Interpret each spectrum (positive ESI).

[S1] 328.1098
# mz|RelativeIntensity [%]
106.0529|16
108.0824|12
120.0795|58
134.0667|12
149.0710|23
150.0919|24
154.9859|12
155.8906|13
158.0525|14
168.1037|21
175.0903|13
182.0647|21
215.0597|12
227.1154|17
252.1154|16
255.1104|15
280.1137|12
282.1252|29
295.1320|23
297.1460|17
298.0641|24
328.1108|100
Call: Low-mass fragments fit 150.0919 C9H12NO+. No formula scored well. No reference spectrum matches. RT 238 s.

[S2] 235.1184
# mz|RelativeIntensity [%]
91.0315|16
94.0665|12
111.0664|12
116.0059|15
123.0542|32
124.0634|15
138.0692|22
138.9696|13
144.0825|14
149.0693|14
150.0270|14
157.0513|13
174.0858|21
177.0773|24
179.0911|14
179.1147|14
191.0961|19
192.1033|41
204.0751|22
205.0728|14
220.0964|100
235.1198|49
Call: The ion is C11H15N4O2+. This scan alone may not settle the call. RT 230 s.

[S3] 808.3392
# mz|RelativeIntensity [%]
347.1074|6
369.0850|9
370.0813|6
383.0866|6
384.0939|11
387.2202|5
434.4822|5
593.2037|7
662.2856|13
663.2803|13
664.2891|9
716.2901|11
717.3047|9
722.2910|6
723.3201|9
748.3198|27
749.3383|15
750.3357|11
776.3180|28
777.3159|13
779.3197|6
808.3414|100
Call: Tentatively Rifaximin, COC1C=COC2(C)Oc3c(C)c(O)c4c(O)c(c5c(nc6cc(C)ccn65)c4c3C2=O)NC(=O)C(C)=CC=CC(C)C(O)C(C)C(O)C(C)C(OC(C)=O)C1C (C43H51N3O11, [M+Na]+). Estimated probability 0.67. RT 347 s.
Chance of each structure for C43H51N3O11 [M+Na]+: Rifaximin, COC1C=COC2(C)Oc3c(C)c(O)c4c(O)c(c5c(nc6cc(C)ccn65)c4c3C2=O)NC(=O)C(C)=CC=CC(C)C(O)C(C)C(O)C(C)C(OC(C)=O)C1C: 67%; COC1C=COC2(C)Oc3c(C)c(O)c4c(c3C2=O)C(N)=C(Nc2ccccc2)C(=NC(=O)C(C)=CC=CC(C)C(O)C(C)C(O)C(C)C(OC(C)=O)C1C)C4=O: 11%; COC1C=COC2(C)Oc3c(C)c(O)c4c(O)c(c5c(nc6c(C)cccn65)c4c3C2=O)NC(=O)C(C)=CC=CC(C)C(O)C(C)C(O)C(C)C(OC(C)=O)C1C: 6%; COC1C=COC2(C)Oc3c(C)c(O)c4c(O)c(c5c(nc6cc(C)ccn65)c4c3C2=O)NC(=O)C(C)=CC=CC(C)C(O)C(C)C(O)CC(C)(OC(C)=O)C1C: 6%; COC1C=COC2(C)Oc3c(C)c(O)c4c(O)c(c5c(nc6ccc(C)cn65)c4c3C2=O)NC(=O)C(C)=CC=CC(C)C(O)C(C)C(O)C(C)C(OC(C)=O)C1C: 5%; not listed: 5%
Fragment ions: 808.3414 precursor; 776.3180 C42H47N3NaO10+ (loss of CH4O); 749.3383 C42H50N2NaO9+ (loss of CHNO2); 748.3198 C41H47N3NaO9+ (loss of C2H4O2)

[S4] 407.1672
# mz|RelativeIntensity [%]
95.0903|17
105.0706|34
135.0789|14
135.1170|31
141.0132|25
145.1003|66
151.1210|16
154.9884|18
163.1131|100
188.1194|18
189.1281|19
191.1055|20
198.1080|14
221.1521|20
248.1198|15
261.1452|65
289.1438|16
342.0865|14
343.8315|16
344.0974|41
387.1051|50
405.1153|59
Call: The ion is C19H28NaO8+. RT 338 s.

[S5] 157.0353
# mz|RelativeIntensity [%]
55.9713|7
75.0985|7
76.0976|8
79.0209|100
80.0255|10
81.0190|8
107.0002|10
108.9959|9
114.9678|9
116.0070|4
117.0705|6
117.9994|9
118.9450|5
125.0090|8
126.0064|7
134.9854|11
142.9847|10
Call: The ion is C4H13O2S2+. This scan alone may not settle the call. Estimated probability 0.96. RT 114 s.
Fragment ions: 125.0090 C3H9OS2+ (loss of CH4O); 79.0209 C2H7OS+ (loss of C2H6OS)

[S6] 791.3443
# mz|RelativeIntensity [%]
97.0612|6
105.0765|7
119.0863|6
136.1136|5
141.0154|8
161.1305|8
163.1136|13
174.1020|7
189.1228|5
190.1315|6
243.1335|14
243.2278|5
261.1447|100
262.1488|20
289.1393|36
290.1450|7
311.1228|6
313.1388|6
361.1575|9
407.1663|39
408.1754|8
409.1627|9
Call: Tentatively Artesunate, CC1CCC2C(C)C(OC(=O)CCC(=O)O)OC3OC4(C)CCC1C32OO4 or a related isomer (C19H28O8, [2M+Na]+). Another ion of the same compound would help confirm this. Estimated probability 0.58. RT 337 s.
Fragment ions: 313.1388 C17H22NaO4+; 289.1393 C15H22NaO4+; 261.1447 C14H22NaO3+; 141.0154 C4H6NaO4+; 119.0863 C9H11+

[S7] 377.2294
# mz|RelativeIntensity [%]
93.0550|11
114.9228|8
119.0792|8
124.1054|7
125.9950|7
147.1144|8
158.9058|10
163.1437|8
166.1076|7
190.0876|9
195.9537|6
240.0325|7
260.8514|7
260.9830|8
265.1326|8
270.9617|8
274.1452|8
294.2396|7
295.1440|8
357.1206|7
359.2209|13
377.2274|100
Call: Best ion formula, uncertain: C20H34NaO5+. RT 295 s.

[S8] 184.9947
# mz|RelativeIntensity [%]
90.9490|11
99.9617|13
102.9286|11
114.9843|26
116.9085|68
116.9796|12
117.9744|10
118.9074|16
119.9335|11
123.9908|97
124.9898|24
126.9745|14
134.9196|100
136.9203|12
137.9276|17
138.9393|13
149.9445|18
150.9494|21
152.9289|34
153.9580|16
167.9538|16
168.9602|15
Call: Reads as inorganic or metal-containing ion. Estimated probability 0.80. RT 34 s.

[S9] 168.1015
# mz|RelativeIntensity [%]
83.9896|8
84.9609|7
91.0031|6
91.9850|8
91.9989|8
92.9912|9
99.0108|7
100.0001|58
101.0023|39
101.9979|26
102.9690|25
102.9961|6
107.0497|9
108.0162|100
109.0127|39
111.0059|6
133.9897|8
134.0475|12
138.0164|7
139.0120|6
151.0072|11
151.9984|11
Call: Best ion formula, uncertain: C9H14NO2+. Some main peaks are unassigned, so the spectrum may be mixed. RT 23 s.

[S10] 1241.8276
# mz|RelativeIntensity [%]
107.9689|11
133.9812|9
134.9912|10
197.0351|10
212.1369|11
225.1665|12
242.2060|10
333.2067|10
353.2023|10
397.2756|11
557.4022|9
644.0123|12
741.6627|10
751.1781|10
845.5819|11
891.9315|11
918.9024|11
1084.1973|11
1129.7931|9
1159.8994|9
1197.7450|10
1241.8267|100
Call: Best ion formula, uncertain: C62H111N11NaO13+. What was isolated is the M+1 isotope of that ion. Estimated probability 0.71. RT 428 s.

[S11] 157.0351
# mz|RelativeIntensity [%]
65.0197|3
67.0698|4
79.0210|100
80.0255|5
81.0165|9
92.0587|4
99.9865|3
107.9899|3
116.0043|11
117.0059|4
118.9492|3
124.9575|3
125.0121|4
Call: Best ion formula, uncertain: C4H13O2S2+. This spectrum alone may not be enough to confirm it. Estimated probability 0.83. RT 51 s.
Fragment ions: 79.0210 C2H7OS+ (loss of C2H6OS)

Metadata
Mass spectrometer: maXis
Material: 137 standards mixture
Dose: 1uM
Method: maXis, positive mode
Run type: standard
Project: 137 Standards maXis No Background Positive
